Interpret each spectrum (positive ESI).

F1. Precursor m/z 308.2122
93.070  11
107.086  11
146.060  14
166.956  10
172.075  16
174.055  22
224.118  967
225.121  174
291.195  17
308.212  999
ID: Ion C20H26N3+, likely [M+H]+ of C20H25N3; structure open. It comes off at 4.1 min.

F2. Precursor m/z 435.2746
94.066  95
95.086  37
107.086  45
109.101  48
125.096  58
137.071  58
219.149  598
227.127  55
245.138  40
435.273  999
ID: Ion formula probably C25H39O6+. The call may need more than this one scan. It comes off at 4.2 min.

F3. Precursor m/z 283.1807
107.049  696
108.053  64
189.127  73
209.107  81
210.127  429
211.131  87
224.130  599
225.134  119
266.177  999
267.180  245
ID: Ranked ion formulas (unconfirmed): C18H23N2O+ (74% of fragment height). The first would be C18H22N2O as [M+H]+. If C18H23N2O+: fragment formulas: 210.127 C15H16N+, 209.107 C14H13N2+, 107.049 C7H7O+. It comes off at 4.1 min.

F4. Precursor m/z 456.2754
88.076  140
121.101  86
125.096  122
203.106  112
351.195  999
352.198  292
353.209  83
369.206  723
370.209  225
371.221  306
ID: Ranked ion formulas (unconfirmed): C27H38NO5+ (83% of fragment height). By mass alone: 125.096 C8H13O+, 88.076 C4H10NO+. It comes off at 4.1 min.

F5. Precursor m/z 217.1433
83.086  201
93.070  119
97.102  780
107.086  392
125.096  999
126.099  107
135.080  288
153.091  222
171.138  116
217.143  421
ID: Main product ions: 125.096 C8H13O+, 107.086 C8H11+, 97.102 C7H13+. [M+H]+ of C11H20O4; best candidate, uncertain: azelaic acid monoethyl ester, CCOC(=O)CCCCCCCC(=O)O. It comes off at 4.0 min.
Possible structures for C11H20O4 [M+H]+ (probability): azelaic acid monoethyl ester, CCOC(=O)CCCCCCCC(=O)O (55%) | Undecanedioic acid, O=C(O)CCCCCCCCCC(=O)O (3%) | none of these (42%)

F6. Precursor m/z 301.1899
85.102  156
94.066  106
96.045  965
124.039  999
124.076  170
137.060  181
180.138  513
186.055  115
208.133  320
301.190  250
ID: Ranked ion formulas (unconfirmed): C18H25N2O2+ (90% of fragment height). By mass alone: 124.076 C7H10NO+, 124.039 C6H6NO2+, 96.045 C5H6NO+, 94.066 C6H8N+, 85.102 C6H13+. It comes off at 4.2 min.

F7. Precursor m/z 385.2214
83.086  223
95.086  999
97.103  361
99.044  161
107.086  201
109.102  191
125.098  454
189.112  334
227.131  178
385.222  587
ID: Ion formula probably C20H33O7+. This ion alone may not settle the call. It comes off at 4.0 min.

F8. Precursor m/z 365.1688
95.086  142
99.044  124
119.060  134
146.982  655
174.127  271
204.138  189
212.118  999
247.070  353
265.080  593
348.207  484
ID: By mass alone: 174.127 C12H16N+, 119.060 C7H7N2+, 99.044 C5H7O2+, 95.086 C7H11+. It comes off at 4.1 min.

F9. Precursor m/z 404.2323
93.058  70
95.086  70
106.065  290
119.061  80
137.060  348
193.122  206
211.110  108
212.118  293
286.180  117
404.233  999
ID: Ranked ion formulas (unconfirmed): C17H34N5O4S+ (97% of fragment height). By mass alone: 119.061 C7H7N2+, 106.065 C7H8N+, 95.086 C7H11+. It comes off at 4.0 min.

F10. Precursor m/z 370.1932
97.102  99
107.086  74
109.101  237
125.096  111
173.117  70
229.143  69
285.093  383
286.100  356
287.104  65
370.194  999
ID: Ranked ion formulas (unconfirmed): C23H29ClNO+ (76% of fragment height). By mass alone: 125.096 C8H13O+, 109.101 C8H13+, 107.086 C8H11+, 97.102 C7H13+. It comes off at 4.2 min.

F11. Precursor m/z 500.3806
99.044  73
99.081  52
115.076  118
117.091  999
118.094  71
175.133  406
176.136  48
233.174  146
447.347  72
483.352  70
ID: Peaks explained: 233.174 C12H25O4+, 175.133 C9H19O3+, 117.091 C6H13O2+, 115.076 C6H11O2+. [M+NH4]+ of C24H50O9, probably PPG (8), CC(O)COC(C)COC(C)COC(C)COC(C)COC(C)COC(C)COC(C)CO. Class: Organooxygen compounds. It comes off at 3.9 min.
Possible structures for C24H50O9 [M+NH4]+ (probability): PPG (8), CC(O)COC(C)COC(C)COC(C)COC(C)COC(C)COC(C)COC(C)CO (74%) | OCCCOCCCOCCCOCCCOCCCOCCCOCCCOCCCO (5%) | CC(O)COC(C)COC(C)COC(C)COCC(C)OCC(C)OCC(C)OCC(C)O (4%) | none of these (17%)

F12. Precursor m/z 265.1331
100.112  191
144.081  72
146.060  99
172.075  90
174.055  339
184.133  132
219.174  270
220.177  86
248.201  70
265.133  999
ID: By mass alone: 144.081 C10H10N+, 100.112 C6H14N+. It comes off at 4.1 min.

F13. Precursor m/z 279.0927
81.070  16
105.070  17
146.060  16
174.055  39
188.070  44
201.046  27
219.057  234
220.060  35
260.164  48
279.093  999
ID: Ion formula probably C18H16OP+. A better scan would help confirm this. It comes off at 4.2 min.

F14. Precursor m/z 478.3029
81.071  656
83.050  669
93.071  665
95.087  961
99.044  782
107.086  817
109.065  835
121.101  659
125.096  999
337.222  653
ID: Fragment formulas: 125.096 C8H13O+, 109.065 C7H9O+, 107.086 C8H11+, 99.044 C5H7O2+, 83.050 C5H7O+, 81.071 C6H9+. Ion formula probably C23H44NO9+. It comes off at 4.0 min.

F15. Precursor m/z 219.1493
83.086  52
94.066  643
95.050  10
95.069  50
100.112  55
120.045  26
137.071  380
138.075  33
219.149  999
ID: Fragments: 137.071 C7H9N2O+, 120.045 C7H6NO+, 100.112 C6H14N+, 94.066 C6H8N+, 83.086 C6H11+. [M+H]+ of C13H18N2O, probably 1-cyclohexyl-3-phenylurea, O=C(Nc1ccccc1)NC1CCCCC1. Class: Benzene and substituted derivatives. It comes off at 4.2 min.
Possible structures for C13H18N2O [M+H]+ (probability): 1-cyclohexyl-3-phenylurea, O=C(Nc1ccccc1)NC1CCCCC1 (76%) | none of these (24%)

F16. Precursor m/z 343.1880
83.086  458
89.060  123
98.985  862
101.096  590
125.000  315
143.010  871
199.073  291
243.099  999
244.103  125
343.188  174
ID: Peaks explained: 243.099 C8H20O6P+, 143.010 C2H8O5P+, 101.096 C6H13O+, 98.985 H4O4P+. [M+H]+ of C14H31O7P; best candidate, uncertain: bis(2-butoxyethyl) 2-hydroxyethyl phosphate, CCCCOCCOP(=O)(OCCO)OCCOCCCC. Class: Organic phosphoric acids and derivatives. It comes off at 4.1 min.
Possible structures for C14H31O7P [M+H]+ (probability): bis(2-butoxyethyl) 2-hydroxyethyl phosphate, CCCCOCCOP(=O)(OCCO)OCCOCCCC (63%) | CCCCOCCOCCOP(=O)(O)OCCOCCCC (in silico) (5%) | none of these (32%)

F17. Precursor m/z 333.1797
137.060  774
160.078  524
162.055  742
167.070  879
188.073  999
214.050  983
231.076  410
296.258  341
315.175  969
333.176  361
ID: Unknown. It comes off at 4.0 min.

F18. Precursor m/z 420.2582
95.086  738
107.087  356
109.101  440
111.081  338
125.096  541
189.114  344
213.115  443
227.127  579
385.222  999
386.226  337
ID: Main product ions: 385.222 C20H33O7+, 227.127 C12H19O4+, 95.086 C7H11+. Ion formula probably C20H38NO8+. It comes off at 4.2 min.

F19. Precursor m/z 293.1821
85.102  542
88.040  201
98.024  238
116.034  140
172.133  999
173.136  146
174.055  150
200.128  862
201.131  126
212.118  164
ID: By mass alone: 116.034 C4H6NO3+, 98.024 C4H4NO2+, 88.040 C3H6NO2+, 85.102 C6H13+. It comes off at 3.9 min.

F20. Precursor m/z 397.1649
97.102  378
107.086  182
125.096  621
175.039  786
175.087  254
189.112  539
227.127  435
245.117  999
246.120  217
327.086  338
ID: By mass alone: 125.096 C8H13O+, 107.086 C8H11+, 97.102 C7H13+. It comes off at 4.0 min.

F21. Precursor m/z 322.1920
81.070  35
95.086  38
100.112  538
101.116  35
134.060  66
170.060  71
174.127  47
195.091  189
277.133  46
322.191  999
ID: Ranked ion formulas (unconfirmed): C20H24N3O+ (85% of fragment height). By mass alone: 174.127 C12H16N+, 100.112 C6H14N+, 95.086 C7H11+, 81.070 C6H9+. It comes off at 3.9 min.

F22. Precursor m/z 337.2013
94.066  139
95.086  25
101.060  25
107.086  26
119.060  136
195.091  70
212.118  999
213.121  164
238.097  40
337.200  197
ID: Main product ions: 212.118 C13H14N3+, 195.091 C13H11N2+, 119.060 C7H7N2+, 94.066 C6H8N+. Ion C20H25N4O+, likely [M+H]+ of C20H24N4O; structure open. It comes off at 4.1 min.
Possible structures for C20H24N4O [M+H]+ (probability): O=C(NC(=Nc1ccccc1)Nc1ccccc1)NC1CCCCC1 (in silico) (19%) | none of these (81%)

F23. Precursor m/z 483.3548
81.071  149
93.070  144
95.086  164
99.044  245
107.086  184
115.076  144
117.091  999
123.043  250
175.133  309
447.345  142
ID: [M+H]+ of C24H50O9; best candidate, uncertain: PPG (8), CC(O)COC(C)COC(C)COC(C)COC(C)COC(C)COC(C)COC(C)CO. Class: Organooxygen compounds. A better scan would help confirm this. It comes off at 3.9 min.
Possible structures for C24H50O9 [M+H]+ (probability): PPG (8), CC(O)COC(C)COC(C)COC(C)COC(C)COC(C)COC(C)COC(C)CO (52%) | none of these (48%)

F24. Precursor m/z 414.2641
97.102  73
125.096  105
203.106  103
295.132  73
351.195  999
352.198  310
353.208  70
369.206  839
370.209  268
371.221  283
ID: Peaks explained: 371.221 C23H31O4+, 369.206 C23H29O4+, 351.195 C23H27O3+, 203.106 C13H15O2+, 125.096 C8H13O+, 97.102 C7H13+. Ion formula probably C25H36NO4+. It comes off at 4.1 min.

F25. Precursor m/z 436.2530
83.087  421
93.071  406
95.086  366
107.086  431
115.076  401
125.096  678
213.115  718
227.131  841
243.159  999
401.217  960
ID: Main product ions: 401.217 C20H33O8+, 243.159 C13H23O4+, 125.096 C8H13O+, 115.076 C6H11O2+, 107.086 C8H11+, 95.086 C7H11+. Ion formula probably C20H38NO9+. It comes off at 3.9 min.

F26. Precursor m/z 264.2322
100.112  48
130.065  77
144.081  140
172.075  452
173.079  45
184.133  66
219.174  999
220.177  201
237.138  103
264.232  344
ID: Main product ions: 219.174 C15H23O+, 100.112 C6H14N+. Ion formula probably C17H30NO+. Class: Benzene and substituted derivatives. It comes off at 4.1 min.

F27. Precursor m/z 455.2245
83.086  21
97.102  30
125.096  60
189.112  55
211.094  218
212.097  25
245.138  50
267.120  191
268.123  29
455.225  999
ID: Fragment formulas: 267.120 C12H20NaO5+, 245.138 C12H21O5+, 211.094 C9H16NaO4+, 189.112 C9H17O4+, 125.096 C8H13O+, 97.102 C7H13+. Ion formula probably C21H36NaO9+. It comes off at 4.0 min.

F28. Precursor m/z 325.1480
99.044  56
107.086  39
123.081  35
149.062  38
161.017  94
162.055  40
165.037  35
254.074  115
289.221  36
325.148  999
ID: By mass alone: 123.081 C8H11O+, 107.086 C8H11+, 99.044 C5H7O2+. It comes off at 3.9 min.

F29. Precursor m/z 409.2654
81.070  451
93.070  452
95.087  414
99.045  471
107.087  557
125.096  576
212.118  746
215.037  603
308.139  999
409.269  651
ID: By mass alone: 125.096 C8H13O+, 93.070 C7H9+, 81.070 C6H9+. It comes off at 3.9 min.

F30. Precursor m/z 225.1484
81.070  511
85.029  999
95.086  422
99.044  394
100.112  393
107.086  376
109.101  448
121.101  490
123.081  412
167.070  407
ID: Peaks explained: 167.070 C9H11O3+, 123.081 C8H11O+, 109.101 C8H13+, 95.086 C7H11+, 85.029 C4H5O2+, 81.070 C6H9+. Ion C13H21O3+, likely [M+H]+ of C13H20O3; structure open. It comes off at 3.9 min.

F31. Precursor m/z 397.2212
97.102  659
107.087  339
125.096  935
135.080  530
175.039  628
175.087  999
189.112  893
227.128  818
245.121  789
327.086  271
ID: By mass alone: 135.080 C9H11O+, 125.096 C8H13O+, 97.102 C7H13+. It comes off at 4.0 min.

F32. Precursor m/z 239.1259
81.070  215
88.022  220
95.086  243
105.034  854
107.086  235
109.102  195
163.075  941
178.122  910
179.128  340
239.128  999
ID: By mass alone: 109.102 C8H13+, 95.086 C7H11+, 81.070 C6H9+. It comes off at 4.0 min.

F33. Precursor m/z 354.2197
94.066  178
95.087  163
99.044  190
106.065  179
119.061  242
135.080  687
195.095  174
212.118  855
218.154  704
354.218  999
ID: By mass alone: 135.080 C9H11O+, 119.061 C7H7N2+, 106.065 C7H8N+, 99.044 C5H7O2+, 94.066 C6H8N+. It comes off at 4.0 min.

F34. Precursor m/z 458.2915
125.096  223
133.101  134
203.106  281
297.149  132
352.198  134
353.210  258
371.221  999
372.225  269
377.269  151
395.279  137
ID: Ranked ion formulas (unconfirmed): C27H40NO5+ (85% of fragment height). By mass alone: 133.101 C10H13+, 125.096 C8H13O+. It comes off at 4.1 min.

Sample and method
Species named by the depositors: Bike
Instrument: Q Exactive
Preparation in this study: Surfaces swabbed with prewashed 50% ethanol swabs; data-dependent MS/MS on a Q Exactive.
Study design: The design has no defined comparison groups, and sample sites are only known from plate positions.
Material: swab of bike, helmet or lock surface
Setting: bike and helmet surfaces
Extract: 50% ethanol swab
Study: Wide MS Course Human Habitat Group 1
